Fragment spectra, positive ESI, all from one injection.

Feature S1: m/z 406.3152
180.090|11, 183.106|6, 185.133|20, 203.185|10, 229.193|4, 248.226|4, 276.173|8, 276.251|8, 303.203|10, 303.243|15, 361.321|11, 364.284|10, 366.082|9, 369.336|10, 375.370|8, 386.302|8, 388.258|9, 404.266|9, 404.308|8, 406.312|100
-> Formula candidates: C21H44NO6+ (score 0.09, explains 41%). Elutes at 7.8 min.

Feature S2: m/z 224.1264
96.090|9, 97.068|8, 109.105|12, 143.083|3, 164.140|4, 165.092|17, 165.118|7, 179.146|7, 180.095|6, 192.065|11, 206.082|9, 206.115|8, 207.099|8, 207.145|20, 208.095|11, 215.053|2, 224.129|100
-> Tentative composition C12H18NO3+. This scan alone may not settle the call. Elutes at 3.2 min.

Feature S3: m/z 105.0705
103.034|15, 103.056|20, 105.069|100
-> The ion is C8H9+. This scan alone may not settle the call. Elutes at 3.5 min.

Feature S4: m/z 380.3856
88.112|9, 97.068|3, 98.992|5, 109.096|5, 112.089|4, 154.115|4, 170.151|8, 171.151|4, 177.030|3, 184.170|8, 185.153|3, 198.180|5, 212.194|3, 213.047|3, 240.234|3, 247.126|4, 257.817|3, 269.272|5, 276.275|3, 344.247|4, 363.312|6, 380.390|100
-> Tentative composition C25H50NO+. Elutes at 8.7 min.

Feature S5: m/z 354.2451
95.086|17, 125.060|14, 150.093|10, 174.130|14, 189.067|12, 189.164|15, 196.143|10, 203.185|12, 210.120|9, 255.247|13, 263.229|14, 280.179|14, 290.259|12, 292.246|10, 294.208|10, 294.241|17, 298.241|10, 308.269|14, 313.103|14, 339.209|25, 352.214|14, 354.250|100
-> Low-mass fragments fit 95.086 C7H11+. Elutes at 5.9 min.

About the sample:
Organism or sample type: Homo sapiens
MS platform: maXis
Extract: 80% methanol
Method: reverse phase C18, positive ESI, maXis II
Treatment: decomposition of donor body outdoors
Material: skin swab
Clinical group: deceased
Project: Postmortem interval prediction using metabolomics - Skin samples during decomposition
